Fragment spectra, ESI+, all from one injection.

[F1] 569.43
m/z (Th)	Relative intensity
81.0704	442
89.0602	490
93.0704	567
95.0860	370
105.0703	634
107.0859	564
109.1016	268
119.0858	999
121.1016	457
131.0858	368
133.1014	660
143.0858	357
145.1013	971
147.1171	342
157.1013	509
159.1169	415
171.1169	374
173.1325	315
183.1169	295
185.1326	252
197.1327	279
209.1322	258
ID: By mass alone: 173.1325 C13H17+, 171.1169 C13H15+, 157.1013 C12H13+, 143.0858 C11H11+, 131.0858 C10H11+, 119.0858 C9H11+, 109.1016 C8H13+, 107.0859 C8H11+, 105.0703 C8H9+, 95.0860 C7H11+, 93.0704 C7H9+, 89.0602 C4H9O2+, 81.0704 C6H9+. No confident formula. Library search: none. tR 8.4 min.

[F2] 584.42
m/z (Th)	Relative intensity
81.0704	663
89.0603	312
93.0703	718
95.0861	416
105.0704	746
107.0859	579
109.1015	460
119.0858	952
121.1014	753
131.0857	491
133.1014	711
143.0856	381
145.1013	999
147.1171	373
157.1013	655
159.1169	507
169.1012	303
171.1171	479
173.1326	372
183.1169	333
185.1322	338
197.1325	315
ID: By mass alone: 173.1326 C13H17+, 171.1171 C13H15+, 169.1012 C13H13+, 157.1013 C12H13+, 143.0856 C11H11+, 131.0857 C10H11+, 119.0858 C9H11+, 109.1015 C8H13+, 107.0859 C8H11+, 105.0704 C8H9+, 95.0861 C7H11+, 93.0703 C7H9+, 89.0603 C4H9O2+, 81.0704 C6H9+. No confident formula. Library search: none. tR 8.4 min.

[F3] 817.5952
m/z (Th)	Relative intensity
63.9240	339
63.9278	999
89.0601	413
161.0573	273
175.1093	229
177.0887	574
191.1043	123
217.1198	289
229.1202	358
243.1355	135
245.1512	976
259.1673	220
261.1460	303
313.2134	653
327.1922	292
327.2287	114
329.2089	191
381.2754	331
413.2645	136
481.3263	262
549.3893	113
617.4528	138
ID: By mass alone: 89.0601 C4H9O2+. No confident formula. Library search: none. tR 8.4 min.

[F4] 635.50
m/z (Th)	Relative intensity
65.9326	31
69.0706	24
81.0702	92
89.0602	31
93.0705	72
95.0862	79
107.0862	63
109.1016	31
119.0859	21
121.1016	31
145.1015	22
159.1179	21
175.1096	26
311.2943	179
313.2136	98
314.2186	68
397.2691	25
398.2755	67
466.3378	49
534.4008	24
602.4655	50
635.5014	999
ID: By mass alone: 119.0859 C9H11+, 109.1016 C8H13+, 93.0705 C7H9+, 89.0602 C4H9O2+, 81.0702 C6H9+. No confident formula. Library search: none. tR 8.4 min.

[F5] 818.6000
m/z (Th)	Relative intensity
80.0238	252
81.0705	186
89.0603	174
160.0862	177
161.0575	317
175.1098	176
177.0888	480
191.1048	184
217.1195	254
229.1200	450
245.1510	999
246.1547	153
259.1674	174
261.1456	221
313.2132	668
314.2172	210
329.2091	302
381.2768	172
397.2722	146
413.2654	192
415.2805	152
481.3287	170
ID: By mass alone: 89.0603 C4H9O2+. No confident formula. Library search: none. tR 8.4 min.

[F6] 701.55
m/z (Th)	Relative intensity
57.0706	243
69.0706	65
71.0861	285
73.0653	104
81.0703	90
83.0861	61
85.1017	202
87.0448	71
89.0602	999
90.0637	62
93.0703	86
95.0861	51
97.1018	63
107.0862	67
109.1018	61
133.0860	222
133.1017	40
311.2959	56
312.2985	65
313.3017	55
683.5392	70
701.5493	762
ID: By mass alone: 97.1018 C7H13+, 95.0861 C7H11+, 93.0703 C7H9+, 89.0602 C4H9O2+, 85.1017 C6H13+, 81.0703 C6H9+, 73.0653 C4H9O+. No confident formula. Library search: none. tR 8.4 min.

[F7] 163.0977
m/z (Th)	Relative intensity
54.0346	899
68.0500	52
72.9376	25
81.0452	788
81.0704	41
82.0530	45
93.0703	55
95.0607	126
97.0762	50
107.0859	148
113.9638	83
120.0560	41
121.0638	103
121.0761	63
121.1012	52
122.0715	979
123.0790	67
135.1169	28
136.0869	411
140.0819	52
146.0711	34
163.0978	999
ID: By mass alone: 136.0869 C7H10N3+, 122.0715 C6H8N3+, 121.0761 C7H9N2+, 107.0859 C8H11+, 95.0607 C5H7N2+, 93.0703 C7H9+, 81.0452 C4H5N2+, 68.0500 C4H6N+. No confident formula. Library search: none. tR 8.4 min.

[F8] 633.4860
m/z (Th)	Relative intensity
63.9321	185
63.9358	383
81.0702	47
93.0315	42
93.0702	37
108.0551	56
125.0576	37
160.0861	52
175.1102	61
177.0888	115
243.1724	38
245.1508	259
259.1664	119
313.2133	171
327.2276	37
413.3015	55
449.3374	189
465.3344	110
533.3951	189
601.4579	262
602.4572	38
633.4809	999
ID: By mass alone: 93.0702 C7H9+, 81.0702 C6H9+. No confident formula. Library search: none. tR 8.4 min.

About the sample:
Organism: Euphorbiaceae
Mass spectrometer: Q-Exactive Plus
Preparation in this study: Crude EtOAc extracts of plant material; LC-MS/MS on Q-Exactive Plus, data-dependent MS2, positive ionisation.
This injection: setting: New Caledonia; extract: ethyl acetate; method: Q-Exactive Plus, ddMS2, positive mode; material: plant crude extract
Data set: New Caledonian Euphorbiaceae part2
